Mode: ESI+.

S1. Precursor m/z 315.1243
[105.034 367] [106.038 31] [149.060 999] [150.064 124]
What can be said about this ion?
Likely Diethylene glycol dibenzoate, O=C(OCCOCCOC(=O)c1ccccc1)c1ccccc1 or a close isomer (C18H18O5, [M+H]+). Retention 9.8 min.
Structure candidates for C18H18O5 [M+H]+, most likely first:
  Diethylene glycol dibenzoate, O=C(OCCOCCOC(=O)c1ccccc1)c1ccccc1 (0.45)
  none of these (0.55)

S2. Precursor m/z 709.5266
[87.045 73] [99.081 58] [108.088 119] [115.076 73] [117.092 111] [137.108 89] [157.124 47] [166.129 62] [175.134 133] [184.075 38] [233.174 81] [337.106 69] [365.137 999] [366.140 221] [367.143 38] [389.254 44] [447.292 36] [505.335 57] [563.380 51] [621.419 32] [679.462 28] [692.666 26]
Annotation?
Small ions: 137.108 C8H13N2+, 87.045 C4H7O2+. Retention 9.5 min.

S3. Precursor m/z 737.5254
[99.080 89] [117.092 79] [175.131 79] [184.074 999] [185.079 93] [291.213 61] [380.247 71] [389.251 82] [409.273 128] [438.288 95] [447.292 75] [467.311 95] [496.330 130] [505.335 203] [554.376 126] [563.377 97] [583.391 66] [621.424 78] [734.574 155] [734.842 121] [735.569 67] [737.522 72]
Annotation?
Probably SM 36:6;O3, C41H73N2O7P, as [M+H]+. Retention 9.8 min.

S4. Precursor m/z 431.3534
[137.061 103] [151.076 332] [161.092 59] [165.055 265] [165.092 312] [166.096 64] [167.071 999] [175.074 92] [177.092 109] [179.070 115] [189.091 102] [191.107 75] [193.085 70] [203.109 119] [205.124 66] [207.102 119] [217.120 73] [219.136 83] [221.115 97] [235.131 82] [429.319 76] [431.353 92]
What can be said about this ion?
Ion formula probably C28H47O3+. A better scan would help confirm this. Retention 10.1 min.
Structure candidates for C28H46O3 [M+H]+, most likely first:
  CC1=C(C)C2=C(CCC(C)(CCCC(C)CCCC(C)CCCC(C)C)O2)C(=O)C1=O (0.07)
  CC(=CCC1=C(O)C(C)=C(C)C(=O)C1=O)CCCC(C)CCCC(C)CCCC(C)C (0.04)
  Cc1c(O)cc2c(c1C)OC(C)(CCCC(C)CCCC(C)CCCC(C)C)CC2=O (0.03)
  none of these (0.86)

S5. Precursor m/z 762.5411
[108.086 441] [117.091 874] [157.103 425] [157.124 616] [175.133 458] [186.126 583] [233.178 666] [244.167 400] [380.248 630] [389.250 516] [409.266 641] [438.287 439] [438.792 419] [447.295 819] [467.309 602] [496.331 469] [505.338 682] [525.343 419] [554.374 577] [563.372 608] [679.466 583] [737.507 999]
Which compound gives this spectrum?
Unknown. Retention 10.7 min.

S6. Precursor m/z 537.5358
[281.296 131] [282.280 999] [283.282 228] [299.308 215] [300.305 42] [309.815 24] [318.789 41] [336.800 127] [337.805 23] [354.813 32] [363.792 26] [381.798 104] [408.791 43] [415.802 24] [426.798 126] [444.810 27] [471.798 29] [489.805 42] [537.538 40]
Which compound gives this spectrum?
[M+H]+ of C34H68N2O2; a weak lead is N-[2-(hexadecanoylamino)ethyl]hexadecanamide, CCCCCCCCCCCCCCCC(=O)NCCNC(=O)CCCCCCCCCCCCCCC or something close to it. Likely class: Fatty Acyls. Retention 11.3 min.
Structure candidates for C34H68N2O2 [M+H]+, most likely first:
  N-[2-(hexadecanoylamino)ethyl]hexadecanamide, CCCCCCCCCCCCCCCC(=O)NCCNC(=O)CCCCCCCCCCCCCCC (0.66)
  none of these (0.34)

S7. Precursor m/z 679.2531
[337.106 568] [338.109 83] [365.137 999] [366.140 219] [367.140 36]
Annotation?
Tentative formulas, best first: C40H39O10+ 0.13. Retention 9.9 min.

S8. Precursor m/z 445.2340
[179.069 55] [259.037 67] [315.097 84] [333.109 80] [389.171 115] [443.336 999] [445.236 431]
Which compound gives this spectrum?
Ion formula probably C20H39NaO7P+. Much of the strong signal is not assigned to this ion. Retention 10.3 min.

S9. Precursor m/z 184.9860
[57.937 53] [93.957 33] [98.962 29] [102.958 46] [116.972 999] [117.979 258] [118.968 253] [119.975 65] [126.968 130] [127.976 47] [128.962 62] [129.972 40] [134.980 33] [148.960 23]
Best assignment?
Reads as inorganic or metal-containing ion. Retention 10.9 min.

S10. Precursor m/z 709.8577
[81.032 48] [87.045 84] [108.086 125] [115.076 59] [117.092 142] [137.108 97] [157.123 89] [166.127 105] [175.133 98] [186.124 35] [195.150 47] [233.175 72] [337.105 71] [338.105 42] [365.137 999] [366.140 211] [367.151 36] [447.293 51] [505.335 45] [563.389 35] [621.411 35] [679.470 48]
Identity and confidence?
Small ions: 137.108 C8H13N2+, 87.045 C4H7O2+. Retention 9.5 min.

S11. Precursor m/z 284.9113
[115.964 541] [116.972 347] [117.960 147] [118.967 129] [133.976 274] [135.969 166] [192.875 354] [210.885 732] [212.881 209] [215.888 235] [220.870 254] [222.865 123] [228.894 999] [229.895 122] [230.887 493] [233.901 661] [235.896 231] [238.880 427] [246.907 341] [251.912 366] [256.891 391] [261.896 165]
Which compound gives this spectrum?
Reads as inorganic or metal-containing ion. Retention 10.8 min.

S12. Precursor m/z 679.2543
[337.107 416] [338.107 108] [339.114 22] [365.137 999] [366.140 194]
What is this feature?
Tentative formulas, best first: C40H39O10+ 0.15. Retention 11.1 min.

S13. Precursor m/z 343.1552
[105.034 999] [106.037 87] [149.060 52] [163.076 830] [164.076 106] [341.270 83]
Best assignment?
Tentatively Di(propylene glycol) dibenzoate, CC(COCC(C)OC(=O)c1ccccc1)OC(=O)c1ccccc1 (C20H22O5, [M+H]+). Likely class: Benzene and substituted derivatives. Retention 9.6 min.
Structure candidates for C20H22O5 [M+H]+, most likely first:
  Di(propylene glycol) dibenzoate, CC(COCC(C)OC(=O)c1ccccc1)OC(=O)c1ccccc1 (0.60)
  2-(2-benzoyloxypropoxy)propyl benzoate, CC(COC(=O)c1ccccc1)OCC(C)OC(=O)c1ccccc1 (0.11)
  3-(3-benzoyloxypropoxy)propyl benzoate, O=C(OCCCOCCCOC(=O)c1ccccc1)c1ccccc1 (0.10)
  2-(1-benzoyloxypropan-2-yloxy)propyl benzoate, CC(COC(=O)c1ccccc1)OC(C)COC(=O)c1ccccc1 (0.09)
  none of these (0.10)

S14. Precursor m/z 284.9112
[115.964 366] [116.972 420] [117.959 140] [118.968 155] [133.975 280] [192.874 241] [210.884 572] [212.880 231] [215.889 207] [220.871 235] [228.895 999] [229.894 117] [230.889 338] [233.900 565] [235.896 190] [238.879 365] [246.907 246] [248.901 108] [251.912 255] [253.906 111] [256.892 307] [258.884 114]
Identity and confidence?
Reads as inorganic or metal-containing ion. Retention 11.3 min.

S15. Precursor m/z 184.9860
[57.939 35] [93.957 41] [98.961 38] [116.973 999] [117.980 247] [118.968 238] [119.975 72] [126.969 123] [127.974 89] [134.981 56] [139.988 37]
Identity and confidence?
Reads as inorganic or metal-containing ion. Retention 10.5 min.

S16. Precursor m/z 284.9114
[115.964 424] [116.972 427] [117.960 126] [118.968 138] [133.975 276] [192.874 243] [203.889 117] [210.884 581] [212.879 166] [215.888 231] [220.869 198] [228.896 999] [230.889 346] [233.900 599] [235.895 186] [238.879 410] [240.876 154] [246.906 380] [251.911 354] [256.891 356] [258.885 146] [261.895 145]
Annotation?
Reads as inorganic or metal-containing ion. Retention 10.4 min.

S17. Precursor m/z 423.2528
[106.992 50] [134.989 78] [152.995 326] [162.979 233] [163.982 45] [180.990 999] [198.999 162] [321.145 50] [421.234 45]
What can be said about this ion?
Tentatively dibutyl 2-dibutoxyphosphorylbutanedioate, CCCCOC(=O)CC(C(=O)OCCCC)P(=O)(OCCCC)OCCCC (C20H39O7P, [M+H]+). A better scan would help confirm this. Retention 10.6 min.
Structure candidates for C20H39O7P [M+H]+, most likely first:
  dibutyl 2-dibutoxyphosphorylbutanedioate, CCCCOC(=O)CC(C(=O)OCCCC)P(=O)(OCCCC)OCCCC (0.56)
  none of these (0.44)

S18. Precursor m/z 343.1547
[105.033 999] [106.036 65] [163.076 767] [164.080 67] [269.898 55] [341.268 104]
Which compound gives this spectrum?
Tentatively Di(propylene glycol) dibenzoate, CC(COCC(C)OC(=O)c1ccccc1)OC(=O)c1ccccc1 (C20H22O5, [M+H]+). Likely class: Benzene and substituted derivatives. Retention 10.7 min.
Structure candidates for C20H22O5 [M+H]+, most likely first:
  Di(propylene glycol) dibenzoate, CC(COCC(C)OC(=O)c1ccccc1)OC(=O)c1ccccc1 (0.60)
  2-(2-benzoyloxypropoxy)propyl benzoate, CC(COC(=O)c1ccccc1)OCC(C)OC(=O)c1ccccc1 (0.11)
  3-(3-benzoyloxypropoxy)propyl benzoate, O=C(OCCCOCCCOC(=O)c1ccccc1)c1ccccc1 (0.10)
  2-(1-benzoyloxypropan-2-yloxy)propyl benzoate, CC(COC(=O)c1ccccc1)OC(C)COC(=O)c1ccccc1 (0.09)
  none of these (0.10)

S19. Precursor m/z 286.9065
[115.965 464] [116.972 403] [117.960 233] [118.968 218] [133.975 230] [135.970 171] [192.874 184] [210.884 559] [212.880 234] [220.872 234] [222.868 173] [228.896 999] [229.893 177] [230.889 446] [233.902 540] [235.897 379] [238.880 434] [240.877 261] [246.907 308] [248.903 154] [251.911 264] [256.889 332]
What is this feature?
Reads as inorganic or metal-containing ion. Retention 11.1 min.

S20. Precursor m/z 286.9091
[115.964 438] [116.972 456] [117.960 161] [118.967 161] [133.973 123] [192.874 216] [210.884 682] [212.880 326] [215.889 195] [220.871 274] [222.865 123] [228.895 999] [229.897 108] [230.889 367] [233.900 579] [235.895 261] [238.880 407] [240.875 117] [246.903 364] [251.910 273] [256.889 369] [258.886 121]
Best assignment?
Reads as inorganic or metal-containing ion. Retention 10.4 min.

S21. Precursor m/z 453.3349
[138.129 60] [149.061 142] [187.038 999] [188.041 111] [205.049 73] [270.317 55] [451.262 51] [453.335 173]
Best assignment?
Ion formula probably C28H46NaO3+. Retention 10.0 min.
Structure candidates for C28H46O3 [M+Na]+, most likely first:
  Cc1c(O)cc2c(c1C=O)OC(C)(CCCC(C)CCCC(C)CCCC(C)C)CC2 (0.11)
  Cc1cc(O)c(C=O)c2c1OC(C)(CCCC(C)CCCC(C)CCCC(C)C)CC2 (0.10)
  CC(=O)c1c(O)ccc2c1OC(C)(CCCC(C)CCCC(C)CCCC(C)C)CC2 (0.06)
  CC(=O)c1cc2c(cc1O)OC(C)(CCCC(C)CCCC(C)CCCC(C)C)CC2 (0.04)
  none of these (0.69)

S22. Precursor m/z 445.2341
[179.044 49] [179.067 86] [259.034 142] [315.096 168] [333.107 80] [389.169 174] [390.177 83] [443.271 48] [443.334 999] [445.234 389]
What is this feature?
Ion formula probably C20H39NaO7P+. Retention 10.8 min.

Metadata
Species: Homo sapiens
Mass spectrometer: maXis
Preparation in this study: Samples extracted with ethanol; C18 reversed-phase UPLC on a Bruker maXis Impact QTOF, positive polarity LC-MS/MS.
Method: C18 RP-UPLC maXis Impact positive mode
Clinical group: healthy late preterm infant
Material: feces
Keywords: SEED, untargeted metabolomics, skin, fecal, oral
